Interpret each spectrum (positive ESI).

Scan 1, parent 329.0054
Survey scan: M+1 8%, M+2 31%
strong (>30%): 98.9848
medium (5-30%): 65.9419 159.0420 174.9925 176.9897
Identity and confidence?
Best ion formula, uncertain: C9H19Cl3O4P+. What was isolated is the M+2 isotope of that ion. It comes off at 278 s. Collision energy 27.5.

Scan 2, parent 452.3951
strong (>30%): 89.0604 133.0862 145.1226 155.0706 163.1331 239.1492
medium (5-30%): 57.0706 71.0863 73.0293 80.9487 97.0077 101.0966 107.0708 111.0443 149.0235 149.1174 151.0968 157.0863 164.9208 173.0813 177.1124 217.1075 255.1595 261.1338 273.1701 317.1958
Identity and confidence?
Likely formula C24H50O6 ([M+NH4]+, ion C24H54NO6+). The spectrum may be mixed. It comes off at 278 s. Collision energy 27.5.
Possible structures for C24H50O6 [M+NH4]+ (probability): CCCCCCCCCCCCCCOCCOCCOCCOCCOCCO 0.19; CCCCCCCCCCOCCOCCOCCOCCOCCOCCCC 0.09; something else 0.72
Assigned peaks: 239.1492: C10H23O6+; 173.0813: C8H13O4+; 163.1331: C8H19O3+; 157.0863: C8H13O3+; 155.0706: C8H11O3+; 151.0968: C6H15O4+; 149.1174: C7H17O3+; 145.1226: C8H17O2+; 111.0443: C6H7O2+; 107.0708: C4H11O3+; 101.0966: C6H13O+; 73.0293: C3H5O2+; 71.0863: C5H11+; 57.0706: C4H9+

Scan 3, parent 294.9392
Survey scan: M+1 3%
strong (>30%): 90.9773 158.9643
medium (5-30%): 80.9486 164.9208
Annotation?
Reads as inorganic or metal-containing ion. It comes off at 278 s. Collision energy 27.5.

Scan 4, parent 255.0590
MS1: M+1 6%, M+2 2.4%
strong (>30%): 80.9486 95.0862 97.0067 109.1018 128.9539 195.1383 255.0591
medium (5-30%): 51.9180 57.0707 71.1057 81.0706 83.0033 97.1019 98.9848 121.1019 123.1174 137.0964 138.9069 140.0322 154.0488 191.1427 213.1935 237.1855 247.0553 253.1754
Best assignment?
No formula scored well. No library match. It comes off at 279 s. Collision energy 27.5.

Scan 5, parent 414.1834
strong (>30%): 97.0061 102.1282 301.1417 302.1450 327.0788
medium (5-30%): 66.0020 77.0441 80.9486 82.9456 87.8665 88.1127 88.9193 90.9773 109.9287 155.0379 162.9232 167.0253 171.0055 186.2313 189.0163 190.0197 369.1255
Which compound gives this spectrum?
Small ions: 102.1282 C6H16N+, 88.1127 C5H14N+. No formula scored well. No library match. The spectrum may be mixed. It comes off at 279 s. Collision energy 27.5.

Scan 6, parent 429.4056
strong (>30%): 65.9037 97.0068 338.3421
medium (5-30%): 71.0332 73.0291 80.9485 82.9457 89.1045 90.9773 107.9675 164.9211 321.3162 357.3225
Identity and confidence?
Neutral losses: C3H9NO2 to 338.3421. Small ions: 73.0291 C3H5O2+. No formula scored well. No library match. The spectrum may be mixed. It comes off at 279 s. Collision energy 27.5.

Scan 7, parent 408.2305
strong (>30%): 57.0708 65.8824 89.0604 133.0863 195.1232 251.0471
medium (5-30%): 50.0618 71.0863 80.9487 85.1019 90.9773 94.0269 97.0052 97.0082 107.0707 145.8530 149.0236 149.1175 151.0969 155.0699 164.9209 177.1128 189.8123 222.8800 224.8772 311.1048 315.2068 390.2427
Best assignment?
Small ions: 149.1175 C7H17O3+, 133.0863 C6H13O3+, 107.0707 C4H11O3+, 89.0604 C4H9O2+, 85.1019 C6H13+, 71.0863 C5H11+, 57.0708 C4H9+. No formula scored well. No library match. The spectrum may be mixed. It comes off at 279 s. Collision energy 27.5.

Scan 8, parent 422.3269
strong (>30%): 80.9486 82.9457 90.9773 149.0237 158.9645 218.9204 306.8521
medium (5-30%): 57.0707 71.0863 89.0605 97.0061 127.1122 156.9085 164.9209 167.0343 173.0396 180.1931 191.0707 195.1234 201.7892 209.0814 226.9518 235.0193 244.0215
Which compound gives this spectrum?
Likely formula C25H40O4 ([M+NH4]+, ion C25H44NO4+). Much of the strong signal is not assigned to this ion. The spectrum may be mixed. It comes off at 279 s. Collision energy 27.5.

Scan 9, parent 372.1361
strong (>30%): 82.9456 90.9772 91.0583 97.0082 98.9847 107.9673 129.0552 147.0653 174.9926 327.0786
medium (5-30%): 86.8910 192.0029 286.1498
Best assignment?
Neutral losses: C2H7N to 327.0786. Small ions: 129.0552 C6H9O3+. No formula scored well. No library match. The spectrum may be mixed. It comes off at 280 s. Collision energy 27.5.

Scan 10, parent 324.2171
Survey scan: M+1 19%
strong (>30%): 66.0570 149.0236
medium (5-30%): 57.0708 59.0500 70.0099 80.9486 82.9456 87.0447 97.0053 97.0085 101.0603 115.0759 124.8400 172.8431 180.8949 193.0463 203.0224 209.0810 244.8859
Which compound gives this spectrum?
Best ion formula, uncertain: C18H30NO4+. Class: Benzene and substituted derivatives. It comes off at 280 s. Collision energy 27.5.
Possible structures for C18H26O4 [M+NH4]+ (probability): 4-O-heptyl 1-O-propyl benzene-1,4-dicarboxylate, CCCCCCCOC(=O)c1ccc(C(=O)OCCC)cc1 0.07; CCCOC(=O)c1ccccc1C(=O)OC(C(C)C)C(C)C 0.04; something else 0.89
Assigned peaks: 209.0810: C11H13O4+; 149.0236: C8H5O3+; 115.0759: C6H11O2+; 101.0603: C5H9O2+; 87.0447: C4H7O2+; 59.0500: C3H7O+; 57.0708: C4H9+

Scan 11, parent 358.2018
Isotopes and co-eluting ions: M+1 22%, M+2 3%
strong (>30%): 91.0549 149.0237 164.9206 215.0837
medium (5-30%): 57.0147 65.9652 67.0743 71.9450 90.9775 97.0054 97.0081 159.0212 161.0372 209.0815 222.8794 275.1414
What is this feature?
Best ion formula, uncertain: C21H28NO4+. This spectrum alone may not be enough to confirm it. Much of the strong signal is not assigned to this ion. It comes off at 281 s. Collision energy 27.5.

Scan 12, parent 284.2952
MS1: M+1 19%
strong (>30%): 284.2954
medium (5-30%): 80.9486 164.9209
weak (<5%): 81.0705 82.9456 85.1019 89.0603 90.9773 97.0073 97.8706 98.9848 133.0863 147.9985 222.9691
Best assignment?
Best ion formula, uncertain: C18H38NO+. This spectrum alone may not be enough to confirm it. It comes off at 281 s. Collision energy 27.5.

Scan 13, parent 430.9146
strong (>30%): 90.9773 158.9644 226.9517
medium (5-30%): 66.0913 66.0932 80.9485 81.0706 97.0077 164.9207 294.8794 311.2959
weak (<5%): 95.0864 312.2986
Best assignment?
Likely salt cluster ion: C6H6O12Na7+. The spectrum may be mixed. It comes off at 282 s. Collision energy 27.5.

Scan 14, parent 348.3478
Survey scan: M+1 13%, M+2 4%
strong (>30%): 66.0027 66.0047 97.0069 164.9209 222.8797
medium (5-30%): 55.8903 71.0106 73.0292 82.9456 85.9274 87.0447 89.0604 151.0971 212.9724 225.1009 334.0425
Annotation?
Small ions: 89.0604 C4H9O2+, 87.0447 C4H7O2+, 73.0292 C3H5O2+. No formula scored well. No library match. It comes off at 282 s. Collision energy 27.5.

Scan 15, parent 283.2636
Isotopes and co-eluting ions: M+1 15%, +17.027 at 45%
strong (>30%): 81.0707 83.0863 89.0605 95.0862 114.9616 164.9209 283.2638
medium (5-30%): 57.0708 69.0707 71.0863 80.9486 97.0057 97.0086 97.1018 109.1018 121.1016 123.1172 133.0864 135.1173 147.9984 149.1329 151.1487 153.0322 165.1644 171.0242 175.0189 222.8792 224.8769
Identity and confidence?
Likely formula C18H34O2 ([M+H]+, ion C18H35O2+). It comes off at 282 s. Collision energy 27.5.
Assigned peaks: 283.2638: C18H35O2+ precursor; 165.1644: C12H21+; 151.1487: C11H19+; 149.1329: C11H17+; 135.1173: C10H15+; 123.1172: C9H15+; 121.1016: C9H13+; 109.1018: C8H13+; 97.1018: C7H13+; 95.0862: C7H11+; 83.0863: C6H11+; 81.0707: C6H9+; 71.0863: C5H11+; 69.0707: C5H9+; 57.0708: C4H9+

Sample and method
Organism: Homo sapiens
MS platform: Thermo Q Exactive Orbitrap
Preparation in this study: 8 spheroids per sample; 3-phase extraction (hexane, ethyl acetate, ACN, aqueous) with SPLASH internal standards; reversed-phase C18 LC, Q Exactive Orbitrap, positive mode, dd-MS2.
Sample: material: Adipocyte spheroids; extract: hexane phase; strain: TERT-hWA; time: day 12; method: hexane phase; reversed phase C18; positive mode; treatment: adipogenic differentiation cocktail
Data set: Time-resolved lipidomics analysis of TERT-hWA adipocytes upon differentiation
